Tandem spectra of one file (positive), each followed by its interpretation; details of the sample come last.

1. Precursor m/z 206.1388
75.0448 21 C3H7O2+ loss of C6H13NO2
84.0450 9 C4H6NO+ loss of C5H14O3
86.0606 10 C4H8NO+ loss of C5H12O3
88.0763 14 C4H10NO+ loss of C5H10O3
97.0289 18 C5H5O2+ loss of C4H15NO2
98.0606 18 C5H8NO+ loss of C4H12O3
99.0446 16 C5H7O2+ loss of C4H13NO2
100.0762 7 C5H10NO+ loss of C4H10O3
112.0761 13 C6H10NO+ loss of C3H10O3
114.0553 55
118.0866 36 C5H12NO2+ loss of C4H8O2
126.0552 11 C6H8NO2+ loss of C3H12O2
142.0863 8 C7H12NO2+ loss of C2H8O2
147.0651 9 C6H11O4+ loss of C3H9N
156.0656 70
174.0770 9
174.1125 41 C8H16NO3+ loss of CH4O
206.1388 100 C9H20NO4+ (precursor)
Composition C9H20NO4+; not identified further. It comes off at 1.0 min.

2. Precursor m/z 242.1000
87.0445 2 C4H7O2+ loss of C5H10NNaO3
98.0602 1 C5H8NO+ loss of C4H9NaO4
100.0759 2 C5H10NO+ loss of C4H7NaO4
150.0911 2 C9H12NO+ loss of H5NaO4
151.0747 2
168.1376 1
182.0807 1
182.1175 2
192.0630 2
196.0967 1
196.1338 1
197.0564 1
201.0735 16 C7H14NaO5+ loss of C2H3N
206.0809 1
210.0740 4 C8H13NNaO4+ loss of CH4O
224.0909 4 C9H15NNaO4+ loss of H2O
224.1284 2
242.0994 100 C9H17NNaO5+ (precursor)
Best ion formula, uncertain: C9H17NNaO5+. It comes off at 1.0 min.

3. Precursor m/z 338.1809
87.0447 16 C4H7O2+
88.0762 17 C4H10NO+
98.0606 31 C5H8NO+
102.0556 14 C4H8NO2+
112.0761 17 C6H10NO+
116.0708 15 C5H10NO2+
118.0866 33 C5H12NO2+
126.0555 13 C6H8NO2+
130.0865 27 C6H12NO2+
142.0865 14 C7H12NO2+ loss of C7H16O6
144.1020 42 C7H14NO2+ loss of C7H14O6
146.0815 16 C6H12NO3+ loss of C8H16O5
160.0970 94 C7H14NO3+ loss of C7H14O5
174.1125 26 C8H16NO3+ loss of C6H12O5
288.1452 18 C13H22NO6+ loss of CH6O2
306.1546 100
320.1174 18
321.1070 15
Ion C14H28NO8+, likely [M+H]+ of C14H27NO8; structure open. It comes off at 1.1 min.

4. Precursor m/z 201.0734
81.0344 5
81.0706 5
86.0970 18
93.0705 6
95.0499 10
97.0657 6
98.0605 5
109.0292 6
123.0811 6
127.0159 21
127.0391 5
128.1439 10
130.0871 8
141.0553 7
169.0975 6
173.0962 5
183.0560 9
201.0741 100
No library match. Formula: undetermined. Small ions: 127.0391 C6H7O3+, 98.0605 C5H8NO+. It comes off at 1.2 min.

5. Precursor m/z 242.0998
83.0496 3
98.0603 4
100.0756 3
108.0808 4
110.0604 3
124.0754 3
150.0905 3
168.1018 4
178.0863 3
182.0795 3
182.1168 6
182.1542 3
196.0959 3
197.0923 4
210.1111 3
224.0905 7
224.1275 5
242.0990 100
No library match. Formula: undetermined. Losses from the precursor: H2O to 224.0905, CH2O2 to 196.0959, C2H4O2 to 182.0795. Small ions: 100.0756 C5H10NO+, 98.0603 C5H8NO+, 83.0496 C5H7O+. It comes off at 1.2 min.

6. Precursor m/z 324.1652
84.0451 21 C4H6NO+
85.0290 13 C4H5O2+
87.0447 18 C4H7O2+
98.0605 11 C5H8NO+
116.0710 19 C5H10NO2+
126.0550 9 C6H8NO2+ loss of C7H18O6
127.0390 11 C6H7O3+ loss of C7H19NO5
128.0710 11 C6H10NO2+ loss of C7H16O6
130.0864 51 C6H12NO2+ loss of C7H14O6
144.0658 13 C6H10NO3+ loss of C7H16O5
146.0813 40 C6H12NO3+ loss of C7H14O5
162.0762 16 C6H12NO4+ loss of C7H14O4
226.0708 21 C10H12NO5+ loss of C3H14O3
260.1126 9
274.1301 17 C12H20NO6+ loss of CH6O2
292.1389 100
306.1003 12
307.1279 16
Ion C13H26NO8+, likely [M+H]+ of C13H25NO8; structure open. Class: Organooxygen compounds. It comes off at 1.1 min.

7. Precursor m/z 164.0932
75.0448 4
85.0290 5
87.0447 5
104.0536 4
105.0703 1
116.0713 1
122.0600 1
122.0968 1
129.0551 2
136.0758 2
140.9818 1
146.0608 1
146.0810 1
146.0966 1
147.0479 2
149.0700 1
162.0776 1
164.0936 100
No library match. Formula: undetermined. Small ions: 162.0776 C7H8N5+, 136.0758 C8H10NO+, 122.0968 C8H12N+, 122.0600 C7H8NO+, 116.0713 C5H10NO2+, 105.0703 C8H9+, 87.0447 C4H7O2+, 75.0448 C3H7O2+. Possible markers: 136.0758 (tyrosine immonium). It comes off at 1.2 min.

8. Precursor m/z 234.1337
83.0498 51 C5H7O+ loss of C5H13NO4
86.0607 16 C4H8NO+ loss of C6H12O4
97.0654 30 C6H9O+ loss of C4H11NO4
98.0606 17 C5H8NO+ loss of C5H12O4
99.0446 100 C5H7O2+ loss of C5H13NO3
100.0762 17 C5H10NO+ loss of C5H10O4
110.0604 34 C6H8NO+ loss of C4H12O4
111.0444 54 C6H7O2+ loss of C4H13NO3
124.0760 23 C7H10NO+ loss of C3H10O4
125.0600 85 C7H9O2+ loss of C3H11NO3
128.0710 26 C6H10NO2+ loss of C4H10O3
142.0864 60 C7H12NO2+ loss of C3H8O3
143.0702 26 C7H11O3+ loss of C3H9NO2
152.0706 25 C8H10NO2+ loss of C2H10O3
166.0862 27 C9H12NO2+ loss of CH8O3
170.0812 20 C8H12NO3+ loss of C2H8O2
184.0970 32 C9H14NO3+ loss of CH6O2
202.1075 46 C9H16NO4+ loss of CH4O
[M+H]+ of C10H19NO5; a weak lead is N-(4-hydroxy-2,5-dimethoxy-6-methyloxan-3-yl)acetamide, COC1OC(C)C(OC)C(O)C1NC(C)=O or something close to it. Class: Organooxygen compounds. It comes off at 1.3 min.

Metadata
Source given for the study: environmental samples
Acquired on: Q Exactive
Preparation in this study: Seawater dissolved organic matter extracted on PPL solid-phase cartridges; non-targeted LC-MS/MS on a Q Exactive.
Extract: PPL solid-phase extraction
Setting: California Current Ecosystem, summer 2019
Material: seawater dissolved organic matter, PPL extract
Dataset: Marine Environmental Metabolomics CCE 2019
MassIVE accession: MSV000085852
